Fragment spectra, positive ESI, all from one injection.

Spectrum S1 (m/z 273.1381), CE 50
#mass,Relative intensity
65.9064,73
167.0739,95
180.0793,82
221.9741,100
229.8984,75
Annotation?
Ion formula C19H17N2+; adduct and structure open. This scan alone may not settle the call. Some main peaks are unassigned, so the spectrum may be mixed. The spectrum may be mixed. Elutes at 12.9 min.

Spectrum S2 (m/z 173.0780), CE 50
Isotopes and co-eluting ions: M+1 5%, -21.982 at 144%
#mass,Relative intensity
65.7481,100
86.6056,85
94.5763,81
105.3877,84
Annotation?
Ion formula C6H14NaO4+; adduct and structure open. Another ion of the same compound would help confirm this. Some main peaks are unassigned, so the spectrum may be mixed. Elutes at 12.8 min.

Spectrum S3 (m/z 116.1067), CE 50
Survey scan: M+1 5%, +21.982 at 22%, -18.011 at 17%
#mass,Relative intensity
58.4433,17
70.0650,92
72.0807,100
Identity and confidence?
Losses from the precursor: C2H6O to 70.0650. Fragments: 72.0807 C4H10N+, 70.0650 C4H8N+. Ion formula C6H14NO+; adduct and structure open. Elutes at 12.4 min.

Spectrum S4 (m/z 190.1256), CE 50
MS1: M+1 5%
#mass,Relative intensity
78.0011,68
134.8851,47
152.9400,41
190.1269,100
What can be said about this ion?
Ion formula C9H20NOS+; adduct and structure open. This scan alone may not settle the call. Elutes at 12.8 min.

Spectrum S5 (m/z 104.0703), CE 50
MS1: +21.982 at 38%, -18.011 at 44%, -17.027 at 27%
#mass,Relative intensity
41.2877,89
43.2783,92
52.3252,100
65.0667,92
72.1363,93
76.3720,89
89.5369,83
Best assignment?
Ion formula C4H10NO2+; adduct and structure open. This scan alone may not settle the call. Some main peaks are unassigned, so the spectrum may be mixed. Elutes at 12.8 min.

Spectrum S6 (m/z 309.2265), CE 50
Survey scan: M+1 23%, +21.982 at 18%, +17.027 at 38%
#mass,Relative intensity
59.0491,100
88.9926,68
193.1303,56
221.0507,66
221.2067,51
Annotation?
Ion formula C15H33O6+; adduct and structure open. This scan alone may not settle the call. Some main peaks are unassigned, so the spectrum may be mixed. Elutes at 12.8 min.

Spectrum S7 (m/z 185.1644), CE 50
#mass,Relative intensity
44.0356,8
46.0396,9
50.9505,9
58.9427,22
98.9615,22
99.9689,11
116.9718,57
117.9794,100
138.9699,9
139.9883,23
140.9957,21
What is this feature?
Ion formula probably C10H21N2O+. Another ion of the same compound would help confirm this. Some main peaks are unassigned, so the spectrum may be mixed. The spectrum may be mixed. Elutes at 12.6 min.

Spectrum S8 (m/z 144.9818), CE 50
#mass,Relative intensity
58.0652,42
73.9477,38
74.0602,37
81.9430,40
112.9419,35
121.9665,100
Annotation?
Reads as inorganic or metal-containing ion. The spectrum may be mixed. Elutes at 12.8 min.

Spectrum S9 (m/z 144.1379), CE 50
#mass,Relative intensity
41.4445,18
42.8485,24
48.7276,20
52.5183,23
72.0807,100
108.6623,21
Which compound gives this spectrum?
Ion formula C8H18NO+; adduct and structure open. This scan alone may not settle the call. Some main peaks are unassigned, so the spectrum may be mixed. The spectrum may be mixed. Elutes at 12.9 min.

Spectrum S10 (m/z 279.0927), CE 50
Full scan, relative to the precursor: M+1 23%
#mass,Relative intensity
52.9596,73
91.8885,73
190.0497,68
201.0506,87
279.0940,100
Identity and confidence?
Ion formula probably C18H16OP+. Some main peaks are unassigned, so the spectrum may be mixed. Elutes at 12.6 min.

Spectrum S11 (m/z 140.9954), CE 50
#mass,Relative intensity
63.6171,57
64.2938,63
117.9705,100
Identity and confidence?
Reads as inorganic or metal-containing ion. This scan alone may not settle the call. The spectrum may be mixed. Elutes at 12.8 min.

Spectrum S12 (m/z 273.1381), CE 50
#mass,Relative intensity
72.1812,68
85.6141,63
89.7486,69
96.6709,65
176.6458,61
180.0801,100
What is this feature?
Ion formula C19H17N2+; adduct and structure open. This scan alone may not settle the call. Some main peaks are unassigned, so the spectrum may be mixed. The spectrum may be mixed. Elutes at 12.7 min.

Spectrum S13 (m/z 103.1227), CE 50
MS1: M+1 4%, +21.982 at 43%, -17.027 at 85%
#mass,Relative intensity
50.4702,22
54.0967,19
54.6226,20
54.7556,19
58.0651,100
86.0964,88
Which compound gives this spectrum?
Losses from the precursor: NH3 to 86.0964, C2H7N to 58.0651. Main product ions: 86.0964 C5H12N+, 58.0651 C3H8N+. C5H15N2+; most likely C5H14N2 as [M+H]+. No structure assigned. Elutes at 12.8 min.
Structure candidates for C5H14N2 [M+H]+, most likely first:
  Dimethylaminopropylamine, CN(C)CCCN 43%
  N'-ethylpropane-1,3-diamine, CCNCCCN 5%
  something else 52%

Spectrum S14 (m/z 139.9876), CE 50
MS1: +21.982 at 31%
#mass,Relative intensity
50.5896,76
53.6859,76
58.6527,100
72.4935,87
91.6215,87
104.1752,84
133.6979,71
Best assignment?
Reads as inorganic or metal-containing ion. This scan alone may not settle the call. Elutes at 12.8 min.

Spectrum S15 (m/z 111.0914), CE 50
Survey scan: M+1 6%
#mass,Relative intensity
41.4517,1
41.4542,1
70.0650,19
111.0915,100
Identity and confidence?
Ion formula C6H11N2+; adduct and structure open. This scan alone may not settle the call. Elutes at 12.8 min.

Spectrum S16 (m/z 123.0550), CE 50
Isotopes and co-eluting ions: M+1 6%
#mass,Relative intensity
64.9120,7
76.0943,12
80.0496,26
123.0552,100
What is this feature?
Losses from the precursor: HNCO to 80.0496. C6H7N2O+; most likely C6H6N2O as [M+H]+. No structure assigned. Elutes at 12.9 min.
Structure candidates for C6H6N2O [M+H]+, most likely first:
  Nicotinamide, NC(=O)c1cccnc1 32%
  4H-pyrrolo[1,2-e][1,2,5]oxadiazine, C1=NOc2cccn2C1 15%
  Isonicotinamide, NC(=O)c1ccncc1 8%
  something else 45%

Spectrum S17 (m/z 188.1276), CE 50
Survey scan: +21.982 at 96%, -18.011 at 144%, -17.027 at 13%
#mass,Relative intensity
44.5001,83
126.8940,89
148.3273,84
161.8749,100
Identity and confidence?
Ion formula C9H18NO3+; adduct and structure open. This scan alone may not settle the call. Some main peaks are unassigned, so the spectrum may be mixed. Elutes at 12.4 min.

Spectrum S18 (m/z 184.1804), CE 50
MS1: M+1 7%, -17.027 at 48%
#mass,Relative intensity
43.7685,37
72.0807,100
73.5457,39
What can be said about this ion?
C10H22N3+; most likely C10H21N3 as [M+H]+. No structure assigned. This scan alone may not settle the call. Elutes at 12.8 min.
Structure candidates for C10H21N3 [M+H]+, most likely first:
  N'-(3,4,5,6-tetrahydro-2H-azepin-7-yl)butane-1,4-diamine, NCCCCNC1=NCCCCC1 18%
  something else 82%

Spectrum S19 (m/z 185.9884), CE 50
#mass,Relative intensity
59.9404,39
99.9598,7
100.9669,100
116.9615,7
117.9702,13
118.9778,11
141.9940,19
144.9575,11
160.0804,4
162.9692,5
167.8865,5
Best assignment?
Reads as inorganic or metal-containing ion. The spectrum may be mixed. Elutes at 12.3 min.

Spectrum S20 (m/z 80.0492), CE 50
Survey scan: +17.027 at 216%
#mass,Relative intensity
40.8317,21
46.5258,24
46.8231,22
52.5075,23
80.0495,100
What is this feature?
Ion formula C5H6N+; adduct and structure open. Possibly formed in the source. Elutes at 12.9 min.

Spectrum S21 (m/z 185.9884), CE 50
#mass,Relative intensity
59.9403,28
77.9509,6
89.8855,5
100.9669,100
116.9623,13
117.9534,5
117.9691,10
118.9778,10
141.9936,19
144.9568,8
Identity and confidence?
Reads as inorganic or metal-containing ion. The spectrum may be mixed. Elutes at 12.9 min.

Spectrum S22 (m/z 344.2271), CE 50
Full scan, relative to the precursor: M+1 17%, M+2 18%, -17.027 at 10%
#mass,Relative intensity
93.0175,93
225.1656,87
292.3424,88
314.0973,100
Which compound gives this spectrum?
Ion formula probably C14H34NO8+. This scan alone may not settle the call. Some main peaks are unassigned, so the spectrum may be mixed. Elutes at 12.8 min.

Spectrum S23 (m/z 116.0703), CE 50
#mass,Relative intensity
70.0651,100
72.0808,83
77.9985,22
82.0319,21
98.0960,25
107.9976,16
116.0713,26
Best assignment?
Losses from the precursor: CO2 to 72.0808, CH2O2 to 70.0651. Fragment formulas: 72.0808 C4H10N+, 70.0651 C4H8N+. [M+H]+ of C5H9NO2; best candidate, uncertain: Proline, O=C(O)C1CCCN1. The spectrum may be mixed. Elutes at 12.9 min.
Structure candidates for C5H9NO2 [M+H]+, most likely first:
  Proline, O=C(O)C1CCCN1 51%
  Allylglycine, C=CCC(N)C(=O)O 3%
  something else 46%

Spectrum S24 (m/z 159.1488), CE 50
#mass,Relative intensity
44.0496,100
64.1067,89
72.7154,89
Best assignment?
Ion formula C8H19N2O+; adduct and structure open. Another ion of the same compound would help confirm this. Some main peaks are unassigned, so the spectrum may be mixed. The spectrum may be mixed. Elutes at 12.9 min.

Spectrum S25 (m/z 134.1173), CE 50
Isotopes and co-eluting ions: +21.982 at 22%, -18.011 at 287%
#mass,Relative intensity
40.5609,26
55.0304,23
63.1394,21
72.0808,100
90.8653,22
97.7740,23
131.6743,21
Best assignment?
C6H16NO2+; most likely C6H15NO2 as [M+H]+. No structure assigned. Some main peaks are unassigned, so the spectrum may be mixed. Elutes at 12.8 min.

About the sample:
MS platform: Thermo Orbitrap Exploris 240
Run type: blank
Project: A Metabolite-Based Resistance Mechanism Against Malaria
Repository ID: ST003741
